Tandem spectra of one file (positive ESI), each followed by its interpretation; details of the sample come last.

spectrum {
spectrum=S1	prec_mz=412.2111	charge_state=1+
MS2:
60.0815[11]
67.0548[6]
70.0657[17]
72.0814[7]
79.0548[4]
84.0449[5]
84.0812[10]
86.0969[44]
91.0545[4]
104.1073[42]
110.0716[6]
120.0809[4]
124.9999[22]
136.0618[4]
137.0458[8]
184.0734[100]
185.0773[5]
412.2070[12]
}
Tentatively the lipid LPC 9:1;O (C17H34NO8P, [M+H]+). Confidence 0.72. RT 2.2 min.
Fragment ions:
- 60.0815 C3H10N+
- 67.0548 C5H7+
- 70.0657 C4H8N+
- 72.0814 C4H10N+
- 84.0449 C4H6NO+
- 84.0812 C5H10N+
- 86.0969 C5H12N+
- 91.0545 C7H7+
- 104.1073 C5H14NO+
- 124.9999 C2H6O4P+
- 137.0458 C4H9O5+
- 412.2070 precursor

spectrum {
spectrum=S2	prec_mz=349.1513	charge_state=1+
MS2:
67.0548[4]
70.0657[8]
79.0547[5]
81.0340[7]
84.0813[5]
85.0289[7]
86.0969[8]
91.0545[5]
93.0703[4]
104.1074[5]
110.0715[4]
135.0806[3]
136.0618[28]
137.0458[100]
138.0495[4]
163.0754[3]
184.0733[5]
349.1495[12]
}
Low-mass fragments fit 91.0545 C7H7+, 86.0969 C5H12N+, 85.0289 C4H5O2+, 81.0340 C5H5O+, 70.0657 C4H8N+. RT 2.2 min.

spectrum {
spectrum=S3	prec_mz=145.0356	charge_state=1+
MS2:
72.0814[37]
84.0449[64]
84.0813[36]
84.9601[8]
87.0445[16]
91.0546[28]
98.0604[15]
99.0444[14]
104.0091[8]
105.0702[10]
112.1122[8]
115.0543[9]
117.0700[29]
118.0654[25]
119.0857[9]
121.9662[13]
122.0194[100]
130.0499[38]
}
Low-mass fragments fit 99.0444 C5H7O2+, 87.0445 C4H7O2+, 84.0449 C4H6NO+. RT 2.2 min.

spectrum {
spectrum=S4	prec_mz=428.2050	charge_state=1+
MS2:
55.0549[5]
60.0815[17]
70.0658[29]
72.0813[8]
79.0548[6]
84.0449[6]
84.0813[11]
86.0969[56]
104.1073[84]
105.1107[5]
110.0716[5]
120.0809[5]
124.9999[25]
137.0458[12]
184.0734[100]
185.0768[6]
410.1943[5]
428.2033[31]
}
Probably LPC 9:1;O2, C17H34NO9P, as [M+H]+. Confidence 0.75. RT 2.2 min.
Fragment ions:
- 55.0549 C4H7+
- 60.0815 C3H10N+
- 70.0658 C4H8N+
- 72.0813 C4H10N+
- 79.0548 C6H7+
- 84.0449 C4H6NO+
- 84.0813 C5H10N+
- 86.0969 C5H12N+
- 104.1073 C5H14NO+
- 120.0809 C8H10N+
- 124.9999 C2H6O4P+
- 137.0458 C4H9O5+
- 410.1943 C17H33NO8P+ loss of H2O
- 428.2033 precursor

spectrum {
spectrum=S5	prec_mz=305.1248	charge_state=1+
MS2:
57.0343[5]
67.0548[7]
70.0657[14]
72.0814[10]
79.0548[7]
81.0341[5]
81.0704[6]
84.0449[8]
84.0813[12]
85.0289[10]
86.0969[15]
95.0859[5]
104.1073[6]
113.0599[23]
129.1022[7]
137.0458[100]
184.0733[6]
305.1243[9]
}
Low-mass fragments fit 113.0599 C6H9O2+, 104.1073 C5H14NO+, 95.0859 C7H11+, 86.0969 C5H12N+, 85.0289 C4H5O2+, 84.0813 C5H10N+, 84.0449 C4H6NO+, 81.0704 C6H9+, 79.0548 C6H7+, 72.0814 C4H10N+, 70.0657 C4H8N+, 67.0548 C5H7+, 57.0343 C3H5O+. Ranked ion formulas (unconfirmed): C14H17N4O4+ (100% of fragment height). RT 2.1 min.

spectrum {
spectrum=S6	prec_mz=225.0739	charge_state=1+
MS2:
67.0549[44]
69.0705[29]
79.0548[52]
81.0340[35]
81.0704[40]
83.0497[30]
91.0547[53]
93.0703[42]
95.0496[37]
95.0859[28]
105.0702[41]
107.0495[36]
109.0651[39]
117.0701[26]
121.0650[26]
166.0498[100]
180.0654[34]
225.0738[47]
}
Low-mass fragments fit 109.0651 C7H9O+, 95.0859 C7H11+, 95.0496 C6H7O+, 93.0703 C7H9+, 83.0497 C5H7O+, 81.0704 C6H9+, 81.0340 C5H5O+, 79.0548 C6H7+, 69.0705 C5H9+, 67.0549 C5H7+. RT 2.2 min.

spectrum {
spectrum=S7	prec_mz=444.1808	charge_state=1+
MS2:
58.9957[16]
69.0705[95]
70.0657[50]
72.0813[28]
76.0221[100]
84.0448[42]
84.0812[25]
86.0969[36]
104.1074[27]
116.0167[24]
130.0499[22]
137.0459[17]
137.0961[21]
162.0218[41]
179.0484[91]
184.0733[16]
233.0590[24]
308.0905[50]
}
Ion C19H30N3O7S+, likely [M+H]+ of C19H29N3O7S; structure open. Confidence 0.82. RT 2.2 min.
Fragment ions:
- 58.9957 C2H3S+
- 69.0705 C5H9+
- 70.0657 C4H8N+
- 72.0813 C4H10N+
- 76.0221 C2H6NS+
- 84.0448 C4H6NO+
- 84.0812 C5H10N+
- 86.0969 C5H12N+
- 104.1074 C5H14NO+
- 116.0167 C4H6NOS+
- 130.0499 C5H8NO3+
- 137.0961 C9H13O+
- 179.0484 C5H11N2O3S+
Possible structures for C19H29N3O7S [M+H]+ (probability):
- CCCCC=CC=CC(=O)NC(CCC(=O)NC(CS)C(=O)NCC(=O)O)C(=O)O (in silico) 20%
- other 80%

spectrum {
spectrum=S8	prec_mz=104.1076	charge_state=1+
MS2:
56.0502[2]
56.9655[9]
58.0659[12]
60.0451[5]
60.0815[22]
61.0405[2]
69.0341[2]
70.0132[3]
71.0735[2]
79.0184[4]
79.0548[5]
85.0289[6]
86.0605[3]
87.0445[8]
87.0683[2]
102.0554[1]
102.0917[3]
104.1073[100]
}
Ion formula probably C5H14NO+. RT 2.2 min.

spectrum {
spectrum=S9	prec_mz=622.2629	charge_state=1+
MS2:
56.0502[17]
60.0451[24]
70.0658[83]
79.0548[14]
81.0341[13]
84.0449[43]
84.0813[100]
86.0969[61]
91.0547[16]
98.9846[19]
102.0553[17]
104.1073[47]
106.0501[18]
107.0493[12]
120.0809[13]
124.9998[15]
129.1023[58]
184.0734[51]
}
Low-mass fragments fit 120.0809 C8H10N+, 107.0493 C7H7O+, 106.0501 C3H8NO3+, 104.1073 C5H14NO+, 102.0553 C4H8NO2+, 91.0547 C7H7+, 86.0969 C5H12N+, 84.0813 C5H10N+, 84.0449 C4H6NO+, 81.0341 C5H5O+, 79.0548 C6H7+, 70.0658 C4H8N+, 60.0451 C2H6NO+, 56.0502 C3H6N+. RT 2.2 min.

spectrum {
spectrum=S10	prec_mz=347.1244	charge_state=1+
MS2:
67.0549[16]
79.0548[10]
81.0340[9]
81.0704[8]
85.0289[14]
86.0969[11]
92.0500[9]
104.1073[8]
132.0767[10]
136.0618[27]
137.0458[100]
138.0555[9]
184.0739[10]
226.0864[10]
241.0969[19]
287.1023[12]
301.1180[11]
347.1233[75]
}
Low-mass fragments fit 138.0555 C7H8NO2+, 104.1073 C5H14NO+, 92.0500 C6H6N+, 86.0969 C5H12N+, 85.0289 C4H5O2+, 81.0704 C6H9+, 81.0340 C5H5O+, 79.0548 C6H7+, 67.0549 C5H7+. RT 2.2 min.

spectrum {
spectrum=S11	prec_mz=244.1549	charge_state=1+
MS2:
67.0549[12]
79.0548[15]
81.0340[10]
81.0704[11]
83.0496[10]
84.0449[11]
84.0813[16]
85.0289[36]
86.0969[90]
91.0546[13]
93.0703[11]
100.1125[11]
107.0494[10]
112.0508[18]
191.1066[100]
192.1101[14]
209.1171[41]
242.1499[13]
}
Ranked ion formulas (unconfirmed): C12H22NO4+ (87% of fragment height). Assuming C12H22NO4+: fragments: 209.1171 C12H17O3+, 191.1066 C12H15O2+, 107.0494 C7H7O+, 93.0703 C7H9+, 91.0546 C7H7+, 85.0289 C4H5O2+, 83.0496 C5H7O+, 81.0704 C6H9+, 81.0340 C5H5O+, 79.0548 C6H7+, 67.0549 C5H7+. RT 2.2 min.

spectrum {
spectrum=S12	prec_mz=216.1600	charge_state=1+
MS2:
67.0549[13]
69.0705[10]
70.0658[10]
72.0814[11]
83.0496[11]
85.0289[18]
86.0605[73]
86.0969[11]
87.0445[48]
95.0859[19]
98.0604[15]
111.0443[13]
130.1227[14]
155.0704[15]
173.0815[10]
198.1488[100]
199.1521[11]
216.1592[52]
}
Ion C11H22NO3+, likely [M+H]+ of C11H21NO3; structure open. Confidence 0.79. RT 2.1 min.
Fragment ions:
- 67.0549 C5H7+
- 69.0705 C5H9+
- 70.0658 C4H8N+
- 72.0814 C4H10N+
- 83.0496 C5H7O+
- 85.0289 C4H5O2+
- 86.0605 C4H8NO+
- 86.0969 C5H12N+
- 87.0445 C4H7O2+
- 95.0859 C7H11+
- 98.0604 C5H8NO+
- 111.0443 C6H7O2+
- 130.1227 C7H16NO+ loss of C4H6O2
- 198.1488 C11H20NO2+ loss of H2O
- 216.1592 precursor

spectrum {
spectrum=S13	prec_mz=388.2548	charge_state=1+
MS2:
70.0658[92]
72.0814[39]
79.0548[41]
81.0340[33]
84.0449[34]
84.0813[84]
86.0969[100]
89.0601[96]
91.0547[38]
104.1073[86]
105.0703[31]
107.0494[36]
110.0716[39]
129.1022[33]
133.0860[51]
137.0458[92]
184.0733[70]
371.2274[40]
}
Low-mass fragments fit 110.0716 C5H8N3+, 107.0494 C7H7O+, 105.0703 C8H9+, 104.1073 C5H14NO+, 91.0547 C7H7+, 89.0601 C4H9O2+, 86.0969 C5H12N+, 84.0813 C5H10N+, 84.0449 C4H6NO+, 81.0340 C5H5O+, 79.0548 C6H7+, 72.0814 C4H10N+, 70.0658 C4H8N+. RT 2.2 min.

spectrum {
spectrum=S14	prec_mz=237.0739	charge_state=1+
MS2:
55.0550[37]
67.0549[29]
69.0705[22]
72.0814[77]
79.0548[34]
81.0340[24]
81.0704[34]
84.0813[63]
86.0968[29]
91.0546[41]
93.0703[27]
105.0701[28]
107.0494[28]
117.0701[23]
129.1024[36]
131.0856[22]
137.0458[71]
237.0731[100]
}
Low-mass fragments fit 131.0856 C10H11+, 107.0494 C7H7O+, 105.0701 C8H9+, 93.0703 C7H9+, 91.0546 C7H7+, 86.0968 C5H12N+, 84.0813 C5H10N+, 81.0704 C6H9+, 81.0340 C5H5O+, 79.0548 C6H7+, 72.0814 C4H10N+, 69.0705 C5H9+, 67.0549 C5H7+, 55.0550 C4H7+. RT 2.2 min.

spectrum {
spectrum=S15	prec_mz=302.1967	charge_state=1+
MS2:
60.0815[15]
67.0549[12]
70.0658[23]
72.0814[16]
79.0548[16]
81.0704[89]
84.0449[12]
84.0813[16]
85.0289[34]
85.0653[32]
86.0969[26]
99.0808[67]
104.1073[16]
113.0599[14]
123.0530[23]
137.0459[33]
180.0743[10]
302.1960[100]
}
The ion is C15H28NO5+. This scan alone may not settle the call. Confidence 0.91. RT 2.2 min.
Fragment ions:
- 60.0815 C3H10N+
- 67.0549 C5H7+
- 70.0658 C4H8N+
- 72.0814 C4H10N+
- 79.0548 C6H7+
- 81.0704 C6H9+
- 84.0449 C4H6NO+
- 84.0813 C5H10N+
- 85.0289 C4H5O2+
- 85.0653 C5H9O+
- 86.0969 C5H12N+
- 99.0808 C6H11O+
- 104.1073 C5H14NO+
- 113.0599 C6H9O2+
- 302.1960 precursor
Possible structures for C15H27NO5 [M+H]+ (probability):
- CC1CCCC(CC(=O)OC(CC(=O)[O-])C[N+](C)(C)C)O1 (in silico) 10%
- other 90%

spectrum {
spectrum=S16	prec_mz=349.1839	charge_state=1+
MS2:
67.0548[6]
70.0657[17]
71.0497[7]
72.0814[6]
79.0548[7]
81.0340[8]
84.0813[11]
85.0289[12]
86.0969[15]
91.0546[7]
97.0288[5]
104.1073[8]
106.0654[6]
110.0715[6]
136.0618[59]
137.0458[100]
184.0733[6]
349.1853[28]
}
Low-mass fragments fit 110.0715 C5H8N3+, 106.0654 C7H8N+, 104.1073 C5H14NO+, 97.0288 C5H5O2+, 91.0546 C7H7+, 86.0969 C5H12N+, 85.0289 C4H5O2+, 84.0813 C5H10N+, 81.0340 C5H5O+, 79.0548 C6H7+, 72.0814 C4H10N+, 71.0497 C4H7O+, 70.0657 C4H8N+, 67.0548 C5H7+. RT 2.1 min.

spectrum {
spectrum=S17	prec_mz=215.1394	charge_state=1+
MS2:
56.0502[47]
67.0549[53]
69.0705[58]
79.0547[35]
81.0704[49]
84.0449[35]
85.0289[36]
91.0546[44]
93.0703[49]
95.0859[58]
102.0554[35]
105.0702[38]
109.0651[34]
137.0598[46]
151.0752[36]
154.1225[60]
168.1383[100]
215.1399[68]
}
Ion formula probably C10H19N2O3+. Confidence 0.83. RT 2.2 min.
Fragment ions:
- 56.0502 C3H6N+
- 67.0549 C5H7+
- 69.0705 C5H9+
- 79.0547 C6H7+
- 81.0704 C6H9+
- 84.0449 C4H6NO+
- 85.0289 C4H5O2+
- 91.0546 C7H7+
- 93.0703 C7H9+
- 95.0859 C7H11+
- 102.0554 C4H8NO2+
- 105.0702 C8H9+
- 109.0651 C7H9O+
- 137.0598 C8H9O2+ loss of C2H10N2O
- 151.0752 C9H11O2+ loss of CH8N2O
- 154.1225 C9H16NO+ loss of CH3NO2
- 215.1399 precursor

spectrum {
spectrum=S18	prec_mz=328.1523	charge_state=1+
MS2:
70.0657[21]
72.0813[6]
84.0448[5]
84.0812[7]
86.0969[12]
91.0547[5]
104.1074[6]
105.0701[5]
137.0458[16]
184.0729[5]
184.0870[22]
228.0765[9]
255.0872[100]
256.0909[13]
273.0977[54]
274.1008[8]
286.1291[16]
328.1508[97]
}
Low-mass fragments fit 104.1074 C5H14NO+, 91.0547 C7H7+, 86.0969 C5H12N+, 84.0812 C5H10N+, 72.0813 C4H10N+, 70.0657 C4H8N+. RT 2.2 min.

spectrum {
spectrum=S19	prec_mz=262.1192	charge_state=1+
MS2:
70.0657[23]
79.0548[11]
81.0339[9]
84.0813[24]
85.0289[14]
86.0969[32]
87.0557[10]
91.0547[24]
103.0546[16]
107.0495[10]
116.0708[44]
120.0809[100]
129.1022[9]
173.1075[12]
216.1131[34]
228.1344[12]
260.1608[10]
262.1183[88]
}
Low-mass fragments fit 173.1075 C11H13N2+, 120.0809 C8H10N+, 116.0708 C5H10NO2+, 107.0495 C7H7O+, 103.0546 C8H7+, 91.0547 C7H7+, 87.0557 C3H7N2O+, 86.0969 C5H12N+, 85.0289 C4H5O2+, 84.0813 C5H10N+, 81.0339 C5H5O+, 79.0548 C6H7+, 70.0657 C4H8N+. Ranked ion formulas (unconfirmed): C13H16N3O3+ (92% of fragment height). RT 2.1 min.

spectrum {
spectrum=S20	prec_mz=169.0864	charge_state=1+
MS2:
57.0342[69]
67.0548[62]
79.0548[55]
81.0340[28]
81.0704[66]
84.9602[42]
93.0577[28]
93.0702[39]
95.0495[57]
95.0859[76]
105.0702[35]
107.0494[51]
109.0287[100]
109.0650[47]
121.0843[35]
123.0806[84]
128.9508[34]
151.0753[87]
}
Losses from the precursor: CH2O2 to 123.0806, CH4S to 121.0843, C2H4O2 to 109.0650, C2H2O3 to 95.0859. Low-mass fragments fit 109.0650 C7H9O+, 109.0287 C6H5O2+, 107.0494 C7H7O+, 105.0702 C8H9+, 95.0859 C7H11+, 95.0495 C6H7O+, 93.0702 C7H9+, 81.0704 C6H9+, 81.0340 C5H5O+, 79.0548 C6H7+, 67.0548 C5H7+, 57.0342 C3H5O+. RT 2.1 min.

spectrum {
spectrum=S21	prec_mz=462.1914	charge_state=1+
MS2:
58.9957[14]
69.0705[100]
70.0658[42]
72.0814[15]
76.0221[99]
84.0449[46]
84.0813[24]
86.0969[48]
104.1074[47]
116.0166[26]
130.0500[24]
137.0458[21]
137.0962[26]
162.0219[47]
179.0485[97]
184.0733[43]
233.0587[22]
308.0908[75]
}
Low-mass fragments fit 130.0500 C5H8NO3+, 104.1074 C5H14NO+, 86.0969 C5H12N+, 84.0813 C5H10N+, 84.0449 C4H6NO+, 72.0814 C4H10N+, 70.0658 C4H8N+, 69.0705 C5H9+. Ranked ion formulas (unconfirmed): C19H32N3O8S+ (96% of fragment height). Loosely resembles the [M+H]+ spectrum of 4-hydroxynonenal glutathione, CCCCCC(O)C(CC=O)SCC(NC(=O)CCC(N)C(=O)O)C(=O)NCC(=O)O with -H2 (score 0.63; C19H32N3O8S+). RT 2.2 min.

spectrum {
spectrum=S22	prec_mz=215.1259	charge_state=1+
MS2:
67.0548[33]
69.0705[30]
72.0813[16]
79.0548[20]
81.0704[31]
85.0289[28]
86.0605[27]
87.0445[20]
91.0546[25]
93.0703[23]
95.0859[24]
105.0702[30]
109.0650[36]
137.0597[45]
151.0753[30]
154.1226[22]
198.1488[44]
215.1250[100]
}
Low-mass fragments fit 72.0813 C4H10N+. RT 2.2 min.

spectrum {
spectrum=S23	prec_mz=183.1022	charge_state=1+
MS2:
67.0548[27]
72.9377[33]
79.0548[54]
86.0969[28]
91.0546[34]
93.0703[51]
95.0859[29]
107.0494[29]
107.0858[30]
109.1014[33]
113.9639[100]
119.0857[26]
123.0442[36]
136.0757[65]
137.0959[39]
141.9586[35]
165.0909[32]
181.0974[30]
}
Losses from the precursor: CH2O2 + H2O to 119.0857, C2H2O3 to 109.1014. Low-mass fragments fit 119.0857 C9H11+, 109.1014 C8H13+, 107.0858 C8H11+, 107.0494 C7H7O+, 95.0859 C7H11+, 93.0703 C7H9+, 91.0546 C7H7+, 79.0548 C6H7+, 67.0548 C5H7+. RT 2.2 min.

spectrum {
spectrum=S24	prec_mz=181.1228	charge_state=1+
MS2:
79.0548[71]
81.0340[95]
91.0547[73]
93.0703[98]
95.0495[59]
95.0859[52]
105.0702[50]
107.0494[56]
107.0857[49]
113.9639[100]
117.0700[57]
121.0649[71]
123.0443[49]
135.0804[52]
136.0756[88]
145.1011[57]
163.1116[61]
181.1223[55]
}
Losses from the precursor: 2 H2O to 145.1011, C2H6O to 135.0804. Low-mass fragments fit 123.0443 C7H7O2+, 107.0857 C8H11+, 107.0494 C7H7O+, 105.0702 C8H9+, 95.0859 C7H11+, 95.0495 C6H7O+, 93.0703 C7H9+, 91.0547 C7H7+, 81.0340 C5H5O+, 79.0548 C6H7+. RT 2.2 min.

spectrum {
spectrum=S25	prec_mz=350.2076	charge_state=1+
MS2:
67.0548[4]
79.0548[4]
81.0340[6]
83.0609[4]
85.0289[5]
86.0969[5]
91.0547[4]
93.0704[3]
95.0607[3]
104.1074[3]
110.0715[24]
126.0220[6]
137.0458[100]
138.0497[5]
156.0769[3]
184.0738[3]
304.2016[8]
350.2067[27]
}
Low-mass fragments fit 110.0715 C5H8N3+, 81.0340 C5H5O+. RT 2.2 min.

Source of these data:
Source: Mus musculus
Instrument: Q Exactive
Study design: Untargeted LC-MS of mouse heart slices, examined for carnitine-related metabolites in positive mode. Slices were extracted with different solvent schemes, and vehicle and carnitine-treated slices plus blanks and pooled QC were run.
Run details: material: heart slices; extract: dichloromethane-methanol (3:1); method: C8 column, positive mode, Q Exactive
Title: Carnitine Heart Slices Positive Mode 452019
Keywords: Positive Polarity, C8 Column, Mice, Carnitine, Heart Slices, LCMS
